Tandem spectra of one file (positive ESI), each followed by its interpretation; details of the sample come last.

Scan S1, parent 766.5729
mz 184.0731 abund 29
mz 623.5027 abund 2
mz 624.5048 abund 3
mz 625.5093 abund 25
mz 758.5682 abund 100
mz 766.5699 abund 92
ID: The ion is C44H81NO7P+. Eluted at 6.2 min.

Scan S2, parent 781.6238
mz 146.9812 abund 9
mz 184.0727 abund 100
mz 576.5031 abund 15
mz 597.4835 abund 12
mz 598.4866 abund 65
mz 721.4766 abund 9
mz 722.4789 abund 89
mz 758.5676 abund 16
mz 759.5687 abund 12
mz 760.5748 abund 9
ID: Probably SM 40:4;O2, C45H85N2O6P, as [M+H]+. A better scan would help confirm this. (p = 0.89). Eluted at 6.2 min.
Peak assignments: 184.0727 C5H15NO4P+

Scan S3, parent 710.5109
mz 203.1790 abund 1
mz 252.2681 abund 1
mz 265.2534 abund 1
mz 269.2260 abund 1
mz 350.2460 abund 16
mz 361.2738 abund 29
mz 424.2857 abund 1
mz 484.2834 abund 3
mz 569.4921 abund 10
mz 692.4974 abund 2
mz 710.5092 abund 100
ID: Best ion formula, uncertain: C40H73NO7P+. Eluted at 6.3 min.
Peak assignments: 710.5092 C40H73NO7P+ (precursor); 692.4974 C40H71NO6P+ (H2O lost); 569.4921 C38H65O3+; 484.2834 C25H43NO6P+; 361.2738 C23H37O3+; 203.1790 C15H23+

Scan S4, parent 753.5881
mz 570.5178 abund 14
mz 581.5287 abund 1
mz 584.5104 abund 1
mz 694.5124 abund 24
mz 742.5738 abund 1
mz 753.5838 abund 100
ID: A weak lead: SM 36:1;O2, C41H83N2O6P, [M+Na]+. (p = 0.56). Eluted at 6.5 min.
Peak assignments: 753.5838 C41H83N2NaO6P+ (precursor); 694.5124 C38H74NNaO6P+ (C3H9N lost)

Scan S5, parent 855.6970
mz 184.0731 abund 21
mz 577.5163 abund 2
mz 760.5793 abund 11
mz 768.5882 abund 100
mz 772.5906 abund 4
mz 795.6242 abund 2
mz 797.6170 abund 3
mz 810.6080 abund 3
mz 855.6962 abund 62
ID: Best ion formula, uncertain: C49H96N2O7P+. Eluted at 6.6 min.
Peak assignments: 855.6962 C49H96N2O7P+ (precursor); 768.5882 C44H83NO7P+ (C5H13N lost); 184.0731 C5H15NO4P+

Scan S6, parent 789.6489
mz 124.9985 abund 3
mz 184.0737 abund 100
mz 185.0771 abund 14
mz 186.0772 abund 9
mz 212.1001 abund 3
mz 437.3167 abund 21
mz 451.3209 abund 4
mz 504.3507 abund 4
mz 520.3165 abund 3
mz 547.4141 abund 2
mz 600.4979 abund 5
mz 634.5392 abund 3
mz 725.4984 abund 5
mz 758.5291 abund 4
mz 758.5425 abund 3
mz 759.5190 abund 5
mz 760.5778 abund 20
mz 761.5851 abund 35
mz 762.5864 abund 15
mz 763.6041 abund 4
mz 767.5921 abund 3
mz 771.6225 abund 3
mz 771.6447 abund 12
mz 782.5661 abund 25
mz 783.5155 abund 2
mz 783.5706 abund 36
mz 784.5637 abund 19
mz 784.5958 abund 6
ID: Best ion formula, uncertain: C44H90N2O7P+. Eluted at 6.6 min.

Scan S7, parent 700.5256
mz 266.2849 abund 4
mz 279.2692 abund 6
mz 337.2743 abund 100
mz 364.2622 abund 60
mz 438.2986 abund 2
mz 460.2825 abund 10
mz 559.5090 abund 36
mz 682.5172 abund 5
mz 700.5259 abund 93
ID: A weak lead: PE O-34:3, C39H74NO7P, [M+H]+. (p = 0.58). Eluted at 6.7 min.
Peak assignments: 700.5259 C39H75NO7P+ (precursor); 682.5172 C39H73NO6P+ (H2O lost); 559.5090 C37H67O3+; 460.2825 C23H43NO6P+; 337.2743 C21H37O3+; 279.2692 C19H35O+; 266.2849 C18H36N+

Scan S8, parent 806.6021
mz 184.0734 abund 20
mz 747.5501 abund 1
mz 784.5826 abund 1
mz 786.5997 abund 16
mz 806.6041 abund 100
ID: Best ion formula, uncertain: C47H85NO7P+. A better scan would help confirm this. (p = 0.72). Eluted at 6.7 min.
Peak assignments: 806.6041 C47H85NO7P+ (precursor); 184.0734 C5H15NO4P+

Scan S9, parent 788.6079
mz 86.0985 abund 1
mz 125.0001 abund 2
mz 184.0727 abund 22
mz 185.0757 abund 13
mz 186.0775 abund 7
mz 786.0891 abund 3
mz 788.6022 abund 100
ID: The ion is C44H85NO8P+. Class: Glycerophospholipids. The selected precursor is its M+2 isotope peak. (p = 0.97). Eluted at 6.7 min.

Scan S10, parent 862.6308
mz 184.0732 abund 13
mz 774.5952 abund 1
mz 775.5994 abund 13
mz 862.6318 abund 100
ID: C50H89NO8P+; most likely C50H88NO8P as [M+H]+. No structure assigned. (p = 0.79). Eluted at 6.9 min.
Peak assignments: 862.6318 C50H89NO8P+ (precursor); 775.5994 C47H84O6P+ (C3H5NO2 lost); 184.0732 C5H15NO4P+

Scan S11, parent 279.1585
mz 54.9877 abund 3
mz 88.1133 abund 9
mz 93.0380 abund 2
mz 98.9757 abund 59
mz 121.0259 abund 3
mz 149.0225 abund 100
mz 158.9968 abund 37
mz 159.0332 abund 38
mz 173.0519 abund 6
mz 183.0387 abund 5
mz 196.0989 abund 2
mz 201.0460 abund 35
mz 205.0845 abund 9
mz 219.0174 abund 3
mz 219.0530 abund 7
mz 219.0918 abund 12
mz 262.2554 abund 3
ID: Reads as calcium adduct ion (CaC10H27N2O4+). (p = 0.73). Eluted at 6.9 min.

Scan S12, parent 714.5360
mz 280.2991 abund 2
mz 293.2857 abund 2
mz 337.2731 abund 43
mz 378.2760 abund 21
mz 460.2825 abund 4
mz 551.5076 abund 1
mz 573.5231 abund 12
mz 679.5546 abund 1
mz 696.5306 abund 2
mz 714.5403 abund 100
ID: Best ion formula, uncertain: C40H77NO7P+. Eluted at 6.9 min.
Peak assignments: 714.5403 C40H77NO7P+ (precursor); 696.5306 C40H75NO6P+ (H2O lost); 573.5231 C38H69O3+; 460.2825 C23H43NO6P+; 378.2760 C19H41NO4P+; 337.2731 C21H37O3+; 293.2857 C20H37O+

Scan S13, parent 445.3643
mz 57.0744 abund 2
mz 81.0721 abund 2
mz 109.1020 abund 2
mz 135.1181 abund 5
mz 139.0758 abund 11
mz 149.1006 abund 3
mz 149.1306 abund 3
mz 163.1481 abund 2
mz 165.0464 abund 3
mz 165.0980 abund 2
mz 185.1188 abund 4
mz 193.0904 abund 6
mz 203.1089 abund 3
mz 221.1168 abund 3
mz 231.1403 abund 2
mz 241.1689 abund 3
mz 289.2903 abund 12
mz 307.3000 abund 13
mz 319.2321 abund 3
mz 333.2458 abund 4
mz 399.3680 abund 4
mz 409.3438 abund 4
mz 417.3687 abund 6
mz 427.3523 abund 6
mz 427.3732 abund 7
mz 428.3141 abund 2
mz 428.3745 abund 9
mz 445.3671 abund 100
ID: The ion is C29H49O3+. A better scan would help confirm this. Eluted at 6.9 min.

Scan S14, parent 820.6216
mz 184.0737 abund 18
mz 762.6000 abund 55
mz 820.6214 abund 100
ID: Best ion formula, uncertain: C48H87NO7P+. A better scan would help confirm this. Eluted at 7.0 min.

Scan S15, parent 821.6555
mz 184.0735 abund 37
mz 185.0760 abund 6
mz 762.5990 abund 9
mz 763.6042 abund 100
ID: A weak lead: SM 43:5;O2, C48H89N2O6P, [M+H]+. A better scan would help confirm this. (p = 0.65). Eluted at 7.0 min.
Peak assignments: 763.6042 C46H84O6P+ (C2H6N2 lost); 184.0735 C5H15NO4P+

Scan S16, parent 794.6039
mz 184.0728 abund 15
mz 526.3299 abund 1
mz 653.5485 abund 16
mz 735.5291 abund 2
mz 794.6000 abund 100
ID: C46H85NO7P+; most likely C46H84NO7P as [M+H]+. No structure assigned. (p = 0.84). Eluted at 7.1 min.
Peak assignments: 794.6000 C46H85NO7P+ (precursor); 735.5291 C43H76O7P+ (C3H9N lost); 526.3299 C28H49NO6P+; 184.0728 C5H15NO4P+

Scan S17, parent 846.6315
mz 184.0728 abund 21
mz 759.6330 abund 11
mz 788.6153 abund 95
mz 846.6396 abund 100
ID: Best ion formula, uncertain: C50H89NO7P+. Eluted at 7.1 min.

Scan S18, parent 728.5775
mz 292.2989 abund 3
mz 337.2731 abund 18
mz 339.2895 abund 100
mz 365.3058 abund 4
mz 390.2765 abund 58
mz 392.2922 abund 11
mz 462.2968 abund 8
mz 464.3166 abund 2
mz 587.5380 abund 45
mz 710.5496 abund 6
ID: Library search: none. Candidate ion formulas, none certain: C40H78N3O8+ 0.24; C45H78NO6+ 0.18. Eluted at 7.2 min.

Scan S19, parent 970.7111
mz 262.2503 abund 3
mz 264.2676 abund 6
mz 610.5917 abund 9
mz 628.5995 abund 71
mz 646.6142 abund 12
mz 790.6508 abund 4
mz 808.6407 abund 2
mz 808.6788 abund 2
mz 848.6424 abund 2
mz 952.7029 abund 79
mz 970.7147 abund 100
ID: A weak lead: Hex2Cer 42:3;O2, C54H99NO13, [M+H]+. (p = 0.58). Eluted at 7.3 min.
Peak assignments: 970.7147 C54H100NO13+ (precursor); 952.7029 C54H98NO12+ (H2O lost); 790.6508 C48H88NO7+; 646.6142 C42H80NO3+; 610.5917 C42H76NO+; 264.2676 C18H34N+

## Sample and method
Source: Homo sapiens
Sample: clinical group: scleroderma, high risk, borderline pulmonary pressures; method: reversed-phase LC-MS, positive mode, QTOF; material: plasma; treatment: rest
Title: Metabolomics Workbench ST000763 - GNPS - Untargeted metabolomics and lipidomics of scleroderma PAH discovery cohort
